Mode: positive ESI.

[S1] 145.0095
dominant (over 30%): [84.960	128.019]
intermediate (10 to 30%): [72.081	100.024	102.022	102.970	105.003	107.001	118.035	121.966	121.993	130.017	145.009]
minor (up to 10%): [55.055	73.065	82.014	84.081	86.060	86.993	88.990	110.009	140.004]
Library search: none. No formula scored well. Retention 19 s.

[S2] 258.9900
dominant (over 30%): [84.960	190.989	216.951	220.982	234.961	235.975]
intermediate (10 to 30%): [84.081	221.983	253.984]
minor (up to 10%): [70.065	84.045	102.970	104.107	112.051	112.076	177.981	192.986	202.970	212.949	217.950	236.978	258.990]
Reads as inorganic or metal-containing ion. Retention 20 s.

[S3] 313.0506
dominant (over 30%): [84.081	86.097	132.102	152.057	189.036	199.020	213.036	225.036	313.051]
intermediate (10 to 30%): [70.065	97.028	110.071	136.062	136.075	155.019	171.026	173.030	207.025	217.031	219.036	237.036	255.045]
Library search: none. No formula scored well. Fragments with one fitting formula: 110.071 C5H8N3+, 86.097 C5H12N+, 84.081 C5H10N+, 70.065 C4H8N+. Often a marker: 110.071 (histidine immonium), 86.097 (leucine or isoleucine immonium), 84.081 (lysine or pipecolate immonium); isomers are possible. Retention 22 s.

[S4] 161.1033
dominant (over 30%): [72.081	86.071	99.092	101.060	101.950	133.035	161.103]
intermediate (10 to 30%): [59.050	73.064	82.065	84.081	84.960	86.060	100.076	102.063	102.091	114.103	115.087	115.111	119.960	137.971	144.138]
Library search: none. Candidate ion formulas, none certain: C5H13N4O2+ (score 0.19, explains 68%). Neutral losses: C2H5NO2 to 86.071. Fragments with one fitting formula: 115.087 C5H11N2O+, 114.103 C5H12N3+, 101.060 C5H9O2+, 100.076 C5H10NO+, 99.092 C5H11N2+, 86.071 C3H8N3+, 84.081 C5H10N+, 72.081 C4H10N+. Often a marker: 84.081 (lysine or pipecolate immonium); isomers are possible. Retention 24 s.

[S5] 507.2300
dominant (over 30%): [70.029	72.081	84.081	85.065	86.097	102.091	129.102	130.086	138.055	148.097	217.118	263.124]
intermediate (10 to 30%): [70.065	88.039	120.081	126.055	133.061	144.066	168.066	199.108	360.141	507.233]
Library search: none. No formula scored well. Fragments with one fitting formula: 148.097 C6H14NO3+, 130.086 C6H12NO2+, 129.102 C6H13N2O+, 86.097 C5H12N+, 85.065 C5H9O+, 84.081 C5H10N+, 72.081 C4H10N+, 70.029 C3H4NO+. Often a marker: 86.097 (leucine or isoleucine immonium), 84.081 (lysine or pipecolate immonium); isomers are possible. Retention 28 s.

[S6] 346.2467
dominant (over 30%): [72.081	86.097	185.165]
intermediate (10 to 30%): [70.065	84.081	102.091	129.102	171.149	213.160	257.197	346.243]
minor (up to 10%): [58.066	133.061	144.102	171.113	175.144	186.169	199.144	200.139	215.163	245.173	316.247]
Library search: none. No formula scored well. Fragments with one fitting formula: 144.102 C7H14NO2+, 86.097 C5H12N+, 84.081 C5H10N+, 72.081 C4H10N+, 70.065 C4H8N+, 58.066 C3H8N+. Often a marker: 86.097 (leucine or isoleucine immonium), 84.081 (lysine or pipecolate immonium); isomers are possible. Retention 30 s.

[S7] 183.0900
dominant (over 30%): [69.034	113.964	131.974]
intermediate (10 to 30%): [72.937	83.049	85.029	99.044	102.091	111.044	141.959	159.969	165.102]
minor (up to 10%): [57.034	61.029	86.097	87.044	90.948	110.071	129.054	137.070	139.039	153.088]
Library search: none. No formula scored well. Fragments with one fitting formula: 139.039 C7H7O3+, 111.044 C6H7O2+, 86.097 C5H12N+, 61.029 C2H5O2+. Retention 31 s.

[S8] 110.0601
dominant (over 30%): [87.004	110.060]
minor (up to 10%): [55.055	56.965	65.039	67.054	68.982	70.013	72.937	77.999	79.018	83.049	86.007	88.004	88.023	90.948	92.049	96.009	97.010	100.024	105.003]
Ion formula C6H8NO+; adduct and structure open. A better scan would help confirm this. Retention 39 s.

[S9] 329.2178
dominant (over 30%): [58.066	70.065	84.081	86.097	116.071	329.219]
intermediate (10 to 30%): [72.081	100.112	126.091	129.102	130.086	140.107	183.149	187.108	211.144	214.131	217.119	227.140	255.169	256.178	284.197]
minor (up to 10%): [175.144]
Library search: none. Candidate ion formulas, none certain: C15H29N4O4+ (score 0.31, explains 96%). Neutral losses: CH3NO to 284.197. Fragments with one fitting formula: 130.086 C6H12NO2+, 116.071 C5H10NO2+, 100.112 C6H14N+, 86.097 C5H12N+, 84.081 C5H10N+, 72.081 C4H10N+, 70.065 C4H8N+, 58.066 C3H8N+. Often a marker: 86.097 (leucine or isoleucine immonium), 84.081 (lysine or pipecolate immonium), 70.065 (proline immonium); isomers are possible. Retention 40 s.

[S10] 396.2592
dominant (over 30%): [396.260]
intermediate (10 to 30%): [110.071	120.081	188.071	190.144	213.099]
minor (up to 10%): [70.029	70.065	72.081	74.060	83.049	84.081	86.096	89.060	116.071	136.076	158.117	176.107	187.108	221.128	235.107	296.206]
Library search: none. No formula scored well. Fragments with one fitting formula: 120.081 C8H10N+, 110.071 C5H8N3+, 89.060 C4H9O2+, 86.096 C5H12N+, 83.049 C5H7O+, 74.060 C3H8NO+, 72.081 C4H10N+, 70.065 C4H8N+. Often a marker: 120.081 (phenylalanine immonium), 110.071 (histidine immonium), 89.060 (polyethylene glycol unit); isomers are possible. Retention 53 s.

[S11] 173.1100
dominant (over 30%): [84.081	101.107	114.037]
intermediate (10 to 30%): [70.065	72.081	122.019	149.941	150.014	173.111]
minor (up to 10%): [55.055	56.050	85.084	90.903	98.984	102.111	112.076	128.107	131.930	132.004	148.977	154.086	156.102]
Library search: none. Candidate ion formulas, none certain: C8H17N2S+ (score 0.17, explains 50%). Neutral losses: C3H9N to 114.037. Fragments with one fitting formula: 101.107 C5H13N2+, 84.081 C5H10N+, 72.081 C4H10N+, 70.065 C4H8N+, 56.050 C3H6N+, 55.055 C4H7+. Often a marker: 84.081 (lysine or pipecolate immonium); isomers are possible. Retention 53 s.

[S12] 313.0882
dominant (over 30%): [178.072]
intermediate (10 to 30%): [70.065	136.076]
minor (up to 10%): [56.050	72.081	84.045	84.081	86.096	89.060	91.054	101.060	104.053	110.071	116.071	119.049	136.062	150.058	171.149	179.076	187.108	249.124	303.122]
Tentatively Nc1ncnc2c1ncn2C1OC(CO[N+](=O)[O-])C(O)C1O (C10H12N6O6, [M+H]+). Retention 57 s.
Structure candidates for C10H12N6O6 [M+H]+, most likely first: 51% Nc1ncnc2c1ncn2C1OC(CO[N+](=O)[O-])C(O)C1O | 49% none of these

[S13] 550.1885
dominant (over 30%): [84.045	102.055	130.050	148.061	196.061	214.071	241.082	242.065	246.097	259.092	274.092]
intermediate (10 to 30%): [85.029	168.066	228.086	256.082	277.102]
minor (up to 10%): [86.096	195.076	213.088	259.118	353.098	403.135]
Likely formula C21H31N3O14 ([M+H]+, ion C21H32N3O14+). Retention 62 s.

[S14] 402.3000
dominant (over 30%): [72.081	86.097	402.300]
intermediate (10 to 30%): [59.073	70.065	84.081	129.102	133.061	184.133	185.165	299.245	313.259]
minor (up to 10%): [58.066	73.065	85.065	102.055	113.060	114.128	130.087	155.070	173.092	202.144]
Tentative composition C25H40NO3+. Retention 63 s.

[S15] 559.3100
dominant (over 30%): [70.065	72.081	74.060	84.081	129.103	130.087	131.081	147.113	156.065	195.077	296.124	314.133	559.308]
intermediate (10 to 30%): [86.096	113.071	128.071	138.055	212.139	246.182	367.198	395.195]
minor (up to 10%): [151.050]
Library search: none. No formula scored well. Fragments with one fitting formula: 147.113 C6H15N2O2+, 131.081 C5H11N2O2+, 130.087 C6H12NO2+, 129.103 C6H13N2O+, 84.081 C5H10N+, 74.060 C3H8NO+, 72.081 C4H10N+, 70.065 C4H8N+. Often a marker: 84.081 (lysine or pipecolate immonium), 70.065 (proline immonium); isomers are possible. Retention 64 s.

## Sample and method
Source given for the study: environmental samples
Acquired on: Q Exactive
Preparation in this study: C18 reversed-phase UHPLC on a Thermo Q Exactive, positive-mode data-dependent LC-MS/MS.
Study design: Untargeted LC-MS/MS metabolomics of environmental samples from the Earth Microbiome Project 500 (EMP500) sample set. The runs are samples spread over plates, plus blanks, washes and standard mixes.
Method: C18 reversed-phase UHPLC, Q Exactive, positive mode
Project: EMP 500 Metabolomics
Repository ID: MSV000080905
